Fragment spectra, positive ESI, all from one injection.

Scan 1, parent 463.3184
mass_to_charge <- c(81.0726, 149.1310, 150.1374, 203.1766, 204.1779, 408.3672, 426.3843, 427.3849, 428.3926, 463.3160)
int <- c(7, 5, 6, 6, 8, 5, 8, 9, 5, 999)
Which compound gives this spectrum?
The ion is C29H44NaO3+. This ion alone may not settle the call. It comes off at 762 s.

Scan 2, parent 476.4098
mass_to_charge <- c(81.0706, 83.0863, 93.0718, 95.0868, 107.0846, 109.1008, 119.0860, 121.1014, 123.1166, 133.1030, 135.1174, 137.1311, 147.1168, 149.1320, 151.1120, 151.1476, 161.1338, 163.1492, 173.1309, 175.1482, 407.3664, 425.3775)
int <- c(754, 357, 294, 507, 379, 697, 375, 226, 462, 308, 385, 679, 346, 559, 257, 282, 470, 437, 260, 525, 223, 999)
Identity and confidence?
Peaks explained: 149.1320 C11H17+, 137.1311 C10H17+, 109.1008 C8H13+, 81.0706 C6H9+. Likely formula C30H50O3 ([M+NH4]+, ion C30H54NO3+). It comes off at 742 s.

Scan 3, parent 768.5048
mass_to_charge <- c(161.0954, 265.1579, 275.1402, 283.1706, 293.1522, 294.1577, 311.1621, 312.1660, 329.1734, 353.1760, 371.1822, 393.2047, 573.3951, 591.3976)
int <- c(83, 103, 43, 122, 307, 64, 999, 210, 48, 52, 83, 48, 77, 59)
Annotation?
Main product ions: 311.1621 C20H23O3+, 293.1522 C20H21O2+, 283.1706 C19H23O2+, 265.1579 C19H21O+. Likely formula C45H66O9 ([M+NH4]+, ion C45H70NO9+). It comes off at 919 s.
Ranked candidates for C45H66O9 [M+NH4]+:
CC=C(C)C(=O)OC1C(C)C2(O)C(C=C(COC(=O)CCCCCCCC=CCC=CCCCCC)CC3(OC(C)=O)C(=O)C(C)=CC32)C2C(C)(C)C12O 0.38
something else 0.62

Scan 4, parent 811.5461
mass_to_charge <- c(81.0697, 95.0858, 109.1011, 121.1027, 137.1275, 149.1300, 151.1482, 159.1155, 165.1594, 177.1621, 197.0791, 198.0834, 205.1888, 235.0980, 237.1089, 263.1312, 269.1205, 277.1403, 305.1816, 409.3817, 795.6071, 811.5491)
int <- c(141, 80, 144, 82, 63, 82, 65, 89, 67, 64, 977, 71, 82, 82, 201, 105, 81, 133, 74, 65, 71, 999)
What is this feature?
Small ions: 151.1482 C11H19+, 95.0858 C7H11+. No formula scored well. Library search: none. It comes off at 980 s.

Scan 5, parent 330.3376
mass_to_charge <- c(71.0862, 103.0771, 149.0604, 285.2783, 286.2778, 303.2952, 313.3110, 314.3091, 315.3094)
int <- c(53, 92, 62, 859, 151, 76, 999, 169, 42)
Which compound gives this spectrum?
Mass differences fit NH3 to 313.3110, C2H7N to 285.2783. Tentatively the lipid FA 18:0 ethyl ester (C20H40O2, [M+NH4]+). It comes off at 976 s.

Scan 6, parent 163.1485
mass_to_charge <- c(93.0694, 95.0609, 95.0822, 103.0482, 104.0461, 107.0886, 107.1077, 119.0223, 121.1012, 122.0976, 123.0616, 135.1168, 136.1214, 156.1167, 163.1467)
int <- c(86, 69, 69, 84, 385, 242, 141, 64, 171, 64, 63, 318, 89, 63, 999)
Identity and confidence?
Mass differences fit C2H4 to 135.1168, C3H6 to 121.1012. Tentative composition C12H19+. It comes off at 972 s.

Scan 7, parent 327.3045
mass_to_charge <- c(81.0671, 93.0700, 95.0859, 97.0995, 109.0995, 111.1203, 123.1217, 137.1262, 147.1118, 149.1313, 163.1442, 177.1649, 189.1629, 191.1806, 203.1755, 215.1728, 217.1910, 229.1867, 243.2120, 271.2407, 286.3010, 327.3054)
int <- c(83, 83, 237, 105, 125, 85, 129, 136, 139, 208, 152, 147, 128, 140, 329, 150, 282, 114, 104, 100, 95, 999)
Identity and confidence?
Mass differences fit C4H8 to 271.2407. Tentative composition C24H39+. It comes off at 947 s.

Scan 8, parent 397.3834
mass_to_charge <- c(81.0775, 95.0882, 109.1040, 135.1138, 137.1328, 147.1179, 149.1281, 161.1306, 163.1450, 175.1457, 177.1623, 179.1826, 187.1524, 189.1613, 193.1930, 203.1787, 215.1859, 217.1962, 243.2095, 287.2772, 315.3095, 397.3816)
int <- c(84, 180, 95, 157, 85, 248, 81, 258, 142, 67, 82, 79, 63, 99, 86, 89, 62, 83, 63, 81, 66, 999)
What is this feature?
Tentative composition C29H49+. It comes off at 747 s.

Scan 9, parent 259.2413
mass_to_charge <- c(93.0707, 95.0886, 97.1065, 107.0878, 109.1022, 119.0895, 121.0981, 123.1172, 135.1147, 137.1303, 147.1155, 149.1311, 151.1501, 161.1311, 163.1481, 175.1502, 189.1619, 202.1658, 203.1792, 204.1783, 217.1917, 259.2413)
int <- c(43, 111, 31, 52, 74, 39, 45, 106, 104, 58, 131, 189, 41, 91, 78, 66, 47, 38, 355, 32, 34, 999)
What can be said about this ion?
Mass differences fit C4H8 to 203.1792. The ion is C19H31+. A better scan would help confirm this. It comes off at 945 s.

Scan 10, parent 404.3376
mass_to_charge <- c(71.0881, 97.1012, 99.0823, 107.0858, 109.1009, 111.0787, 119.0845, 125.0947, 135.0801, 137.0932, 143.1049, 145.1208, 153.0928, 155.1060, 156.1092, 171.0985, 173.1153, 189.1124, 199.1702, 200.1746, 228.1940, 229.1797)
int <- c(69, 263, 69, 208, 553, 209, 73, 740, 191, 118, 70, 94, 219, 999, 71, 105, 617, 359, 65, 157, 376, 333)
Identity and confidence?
Peaks explained: 173.1153 C9H17O3+, 155.1060 C9H15O2+, 125.0947 C8H13O+. Tentative composition C22H46NO5+. It comes off at 844 s.

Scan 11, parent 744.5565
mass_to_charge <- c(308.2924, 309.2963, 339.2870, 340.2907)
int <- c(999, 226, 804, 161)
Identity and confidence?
Likely formula C41H78NO8P ([M+H]+, ion C41H79NO8P+). Class: Glycerophospholipids. It comes off at 866 s.
Ranked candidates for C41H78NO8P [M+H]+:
LNAPE 18:1/N-18:1, CCCCCCCCC=CCCCCCCCC(=O)NCCOP(=O)(O)OCC(O)COC(=O)CCCCCCCC=CCCCCCCCC 0.30
something else 0.70

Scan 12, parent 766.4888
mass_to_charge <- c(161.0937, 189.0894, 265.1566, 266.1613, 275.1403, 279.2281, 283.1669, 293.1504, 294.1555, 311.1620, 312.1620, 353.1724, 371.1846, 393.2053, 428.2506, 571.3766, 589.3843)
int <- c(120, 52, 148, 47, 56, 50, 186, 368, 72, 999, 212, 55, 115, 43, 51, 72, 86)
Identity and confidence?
Tentative composition C45H68NO9+. It comes off at 864 s.

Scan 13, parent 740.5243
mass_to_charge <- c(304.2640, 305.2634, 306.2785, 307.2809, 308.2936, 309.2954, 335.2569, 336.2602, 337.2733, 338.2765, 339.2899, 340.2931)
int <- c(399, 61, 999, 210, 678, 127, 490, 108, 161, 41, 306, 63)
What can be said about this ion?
[M+H]+ of C41H74NO8P; a weak lead is CCC=CCC=CCC=CCCCCCCCC(=O)OCC(O)COP(=O)(O)OCCNC(=O)CCCCCCCC=CCCCCCCCC or something close to it. Class: Glycerophospholipids. It comes off at 747 s.
Ranked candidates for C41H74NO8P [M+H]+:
CCC=CCC=CCC=CCCCCCCCC(=O)OCC(O)COP(=O)(O)OCCNC(=O)CCCCCCCC=CCCCCCCCC 0.40
something else 0.60

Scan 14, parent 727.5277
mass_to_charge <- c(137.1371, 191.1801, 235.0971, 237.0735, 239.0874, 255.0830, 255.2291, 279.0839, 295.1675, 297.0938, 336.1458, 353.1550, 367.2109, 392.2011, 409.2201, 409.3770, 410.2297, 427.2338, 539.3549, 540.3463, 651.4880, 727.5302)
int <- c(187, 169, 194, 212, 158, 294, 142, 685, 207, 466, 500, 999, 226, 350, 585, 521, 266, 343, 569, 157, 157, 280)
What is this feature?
Tentative composition C43H71N2O7+. This ion alone may not settle the call. It comes off at 999 s.

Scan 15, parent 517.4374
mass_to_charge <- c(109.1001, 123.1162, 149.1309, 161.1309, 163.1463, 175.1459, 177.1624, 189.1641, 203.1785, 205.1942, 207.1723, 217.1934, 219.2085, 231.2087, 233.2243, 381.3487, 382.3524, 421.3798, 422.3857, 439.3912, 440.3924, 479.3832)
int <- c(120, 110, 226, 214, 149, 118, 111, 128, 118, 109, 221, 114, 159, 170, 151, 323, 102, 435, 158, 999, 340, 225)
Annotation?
Mass differences fit C6H6 to 439.3912. Candidate ion formulas, none certain: C32H57N2O3+, score 0.45. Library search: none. It comes off at 867 s.

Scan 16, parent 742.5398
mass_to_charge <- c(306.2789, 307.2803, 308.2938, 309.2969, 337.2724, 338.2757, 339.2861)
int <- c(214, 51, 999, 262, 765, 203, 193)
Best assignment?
Likely formula C41H76NO8P ([M+H]+, ion C41H77NO8P+). Class: Glycerophospholipids. It comes off at 801 s.
Ranked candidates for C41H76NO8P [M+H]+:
CCCCCC=CCC=CCCCCCCCC(=O)OCC(O)COP(=O)(O)OCCNC(=O)CCCCCCCCCC=CCCCCCC 0.30
something else 0.70

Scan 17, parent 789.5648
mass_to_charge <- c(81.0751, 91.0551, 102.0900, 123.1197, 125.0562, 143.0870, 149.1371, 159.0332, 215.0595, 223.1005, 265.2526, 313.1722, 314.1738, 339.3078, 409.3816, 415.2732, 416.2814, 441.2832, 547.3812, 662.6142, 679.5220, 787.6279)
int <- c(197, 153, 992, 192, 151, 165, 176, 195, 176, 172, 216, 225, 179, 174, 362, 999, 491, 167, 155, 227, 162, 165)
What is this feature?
Tentative composition C48H78NaO7+. This ion alone may not settle the call. It comes off at 997 s.

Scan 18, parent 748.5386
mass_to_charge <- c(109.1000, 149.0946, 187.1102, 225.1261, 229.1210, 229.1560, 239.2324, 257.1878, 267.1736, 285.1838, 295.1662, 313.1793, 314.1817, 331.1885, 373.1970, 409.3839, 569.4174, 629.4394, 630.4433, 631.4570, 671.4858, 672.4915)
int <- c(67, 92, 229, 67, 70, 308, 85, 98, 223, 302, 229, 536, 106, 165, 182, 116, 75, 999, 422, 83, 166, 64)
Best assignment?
Candidate ion formulas, none certain: C43H74NO9+, score 0.12. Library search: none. It comes off at 997 s.

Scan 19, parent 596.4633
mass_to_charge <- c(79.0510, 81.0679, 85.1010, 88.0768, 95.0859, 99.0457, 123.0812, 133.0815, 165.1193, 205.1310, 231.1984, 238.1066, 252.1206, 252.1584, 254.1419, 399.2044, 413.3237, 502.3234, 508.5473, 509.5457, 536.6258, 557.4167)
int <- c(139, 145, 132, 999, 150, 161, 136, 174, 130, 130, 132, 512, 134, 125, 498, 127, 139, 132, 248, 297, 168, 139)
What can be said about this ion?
Small ions: 95.0859 C7H11+, 88.0768 C4H10NO+, 85.1010 C6H13+. No formula scored well. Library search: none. It comes off at 803 s.

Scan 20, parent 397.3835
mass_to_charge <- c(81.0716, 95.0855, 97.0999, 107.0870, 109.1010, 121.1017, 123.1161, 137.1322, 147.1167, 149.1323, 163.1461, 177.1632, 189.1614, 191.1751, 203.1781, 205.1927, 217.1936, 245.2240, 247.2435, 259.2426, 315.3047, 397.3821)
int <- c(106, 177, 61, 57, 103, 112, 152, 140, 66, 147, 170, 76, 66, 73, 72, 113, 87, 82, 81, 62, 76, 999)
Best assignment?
Tentative composition C29H49+. A better scan would help confirm this. It comes off at 970 s.

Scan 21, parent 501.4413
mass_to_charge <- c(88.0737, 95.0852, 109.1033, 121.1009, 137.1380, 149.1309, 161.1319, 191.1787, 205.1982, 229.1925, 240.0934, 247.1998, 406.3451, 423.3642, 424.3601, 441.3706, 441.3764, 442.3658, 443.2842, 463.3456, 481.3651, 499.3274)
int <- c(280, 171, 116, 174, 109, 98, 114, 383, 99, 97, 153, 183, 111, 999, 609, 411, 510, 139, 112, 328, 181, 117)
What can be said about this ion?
Mass differences fit C3H9N to 442.3658. Small ions: 88.0737 C4H10NO+. Candidate ion formulas, none certain: C32H57N2O2+, score 0.44. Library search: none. It comes off at 731 s.

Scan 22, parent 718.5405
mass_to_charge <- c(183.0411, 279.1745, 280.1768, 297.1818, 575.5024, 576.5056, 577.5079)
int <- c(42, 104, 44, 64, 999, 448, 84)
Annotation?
Candidate ion formulas, none certain: C39H77NO8P+, score 0.22. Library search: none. It comes off at 971 s.

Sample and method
Sample origin: Euphorbia peplus
Mass spectrometer: Maxis II q-TOF
Preparation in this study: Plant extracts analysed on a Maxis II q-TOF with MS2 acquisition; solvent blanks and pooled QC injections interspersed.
Data set: Various plant parts
MassIVE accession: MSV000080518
